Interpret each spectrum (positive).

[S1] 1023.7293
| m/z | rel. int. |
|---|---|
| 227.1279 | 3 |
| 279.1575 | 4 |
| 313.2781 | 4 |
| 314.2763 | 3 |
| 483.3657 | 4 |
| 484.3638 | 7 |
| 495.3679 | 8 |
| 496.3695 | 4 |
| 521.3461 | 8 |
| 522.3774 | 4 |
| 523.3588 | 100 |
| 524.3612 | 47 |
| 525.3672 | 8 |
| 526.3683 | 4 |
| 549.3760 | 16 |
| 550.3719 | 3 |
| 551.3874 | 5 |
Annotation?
Ion formula probably C56H104NaO14+. A better scan would help confirm this. Much of the strong signal is not assigned to this ion. RT 7.8 min.

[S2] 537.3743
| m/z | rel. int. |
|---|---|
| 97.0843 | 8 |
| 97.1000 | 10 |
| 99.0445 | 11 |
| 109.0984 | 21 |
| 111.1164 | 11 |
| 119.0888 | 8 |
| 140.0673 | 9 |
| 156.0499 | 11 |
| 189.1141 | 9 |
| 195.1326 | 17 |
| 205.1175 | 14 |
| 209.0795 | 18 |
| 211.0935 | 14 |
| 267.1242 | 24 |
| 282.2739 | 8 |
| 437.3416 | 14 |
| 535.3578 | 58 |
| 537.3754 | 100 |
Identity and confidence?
Low-mass fragments fit 111.1164 C8H15+, 99.0445 C5H7O2+. RT 8.0 min.

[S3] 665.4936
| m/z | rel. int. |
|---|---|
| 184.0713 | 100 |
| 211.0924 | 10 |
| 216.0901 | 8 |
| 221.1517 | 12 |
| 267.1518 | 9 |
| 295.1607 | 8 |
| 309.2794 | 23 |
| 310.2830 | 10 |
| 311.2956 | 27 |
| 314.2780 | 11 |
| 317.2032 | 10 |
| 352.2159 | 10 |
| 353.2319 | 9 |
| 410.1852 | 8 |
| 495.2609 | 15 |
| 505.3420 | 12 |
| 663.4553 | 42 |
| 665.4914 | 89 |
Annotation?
No annotation. RT 8.0 min.

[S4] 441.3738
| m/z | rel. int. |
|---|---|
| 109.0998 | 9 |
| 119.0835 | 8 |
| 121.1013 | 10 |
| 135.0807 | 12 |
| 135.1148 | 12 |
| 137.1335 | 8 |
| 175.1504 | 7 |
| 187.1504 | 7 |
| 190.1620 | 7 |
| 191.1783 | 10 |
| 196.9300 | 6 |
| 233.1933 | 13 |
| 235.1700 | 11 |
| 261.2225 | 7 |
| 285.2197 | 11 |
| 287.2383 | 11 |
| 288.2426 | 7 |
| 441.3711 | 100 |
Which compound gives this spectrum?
Ion formula probably C30H49O2+. RT 8.0 min.

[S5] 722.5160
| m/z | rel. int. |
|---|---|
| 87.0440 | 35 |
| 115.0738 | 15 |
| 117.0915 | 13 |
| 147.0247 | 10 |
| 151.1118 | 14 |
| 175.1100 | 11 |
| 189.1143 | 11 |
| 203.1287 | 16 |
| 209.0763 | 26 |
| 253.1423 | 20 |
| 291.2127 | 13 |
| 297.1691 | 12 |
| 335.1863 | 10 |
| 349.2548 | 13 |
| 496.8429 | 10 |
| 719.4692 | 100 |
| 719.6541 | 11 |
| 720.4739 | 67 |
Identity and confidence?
Low-mass fragments fit 117.0915 C6H13O2+, 87.0440 C4H7O2+. RT 8.5 min.

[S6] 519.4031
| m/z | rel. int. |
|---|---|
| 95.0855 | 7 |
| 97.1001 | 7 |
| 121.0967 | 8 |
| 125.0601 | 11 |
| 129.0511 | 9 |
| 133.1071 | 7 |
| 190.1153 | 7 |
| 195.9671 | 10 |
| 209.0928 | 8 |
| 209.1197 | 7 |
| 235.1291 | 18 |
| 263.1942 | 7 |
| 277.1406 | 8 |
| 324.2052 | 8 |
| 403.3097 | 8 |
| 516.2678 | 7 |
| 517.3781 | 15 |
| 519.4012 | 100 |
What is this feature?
Ion formula probably C30H56NaO5+. A better scan would help confirm this. RT 8.9 min.

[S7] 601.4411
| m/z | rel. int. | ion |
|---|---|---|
| 165.0912 | 5 | C10H13O2+ |
| 185.1319 | 4 | C14H17+ |
| 207.1033 | 4 |  |
| 227.1260 | 5 | C10H20NaO4+ |
| 245.1335 | 4 | C19H17+ |
| 315.1573 | 5 |  |
| 317.1740 | 100 |  |
| 318.1762 | 26 |  |
| 319.1852 | 9 |  |
| 320.1885 | 4 |  |
| 343.1881 | 5 | C19H28NaO4+ |
| 345.1967 | 10 |  |
| 397.3640 | 5 |  |
| 411.3669 | 6 |  |
| 412.3698 | 6 |  |
| 567.4580 | 4 |  |
| 599.4327 | 9 |  |
| 601.4464 | 35 | C35H62NaO6+ (precursor) |
Identity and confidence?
Ion formula probably C35H62NaO6+. Another ion of the same compound would help confirm this. RT 9.0 min.

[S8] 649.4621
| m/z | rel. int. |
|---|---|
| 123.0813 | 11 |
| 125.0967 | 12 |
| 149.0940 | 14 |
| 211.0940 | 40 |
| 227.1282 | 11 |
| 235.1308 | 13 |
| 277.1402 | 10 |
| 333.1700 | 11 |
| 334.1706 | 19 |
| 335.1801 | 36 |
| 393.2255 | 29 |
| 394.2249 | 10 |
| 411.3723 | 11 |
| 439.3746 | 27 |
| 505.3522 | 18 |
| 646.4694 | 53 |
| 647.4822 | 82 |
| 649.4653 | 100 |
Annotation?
Low-mass fragments fit 125.0967 C8H13O+, 123.0813 C8H11O+. RT 9.1 min.

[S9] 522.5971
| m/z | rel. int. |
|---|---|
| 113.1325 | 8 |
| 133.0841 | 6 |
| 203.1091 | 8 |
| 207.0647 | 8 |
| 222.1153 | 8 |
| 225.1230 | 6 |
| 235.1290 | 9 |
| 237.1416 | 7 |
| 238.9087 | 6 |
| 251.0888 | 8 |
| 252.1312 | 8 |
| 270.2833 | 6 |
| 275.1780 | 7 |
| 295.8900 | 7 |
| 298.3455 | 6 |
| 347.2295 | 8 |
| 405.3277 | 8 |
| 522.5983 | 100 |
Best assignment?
Ion formula probably C36H76N+. RT 9.8 min.

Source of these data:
Source: Homo sapiens
Acquired on: maXis
Study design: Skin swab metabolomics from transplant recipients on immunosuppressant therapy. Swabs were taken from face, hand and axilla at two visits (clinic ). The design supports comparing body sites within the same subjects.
Clinical group: transplant recipients, chronic illness
Time: clinic visit
Extract: methanol 100%
Side: Left
Treatment: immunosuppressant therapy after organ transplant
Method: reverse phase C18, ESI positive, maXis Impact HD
Material: face skin swab
Title: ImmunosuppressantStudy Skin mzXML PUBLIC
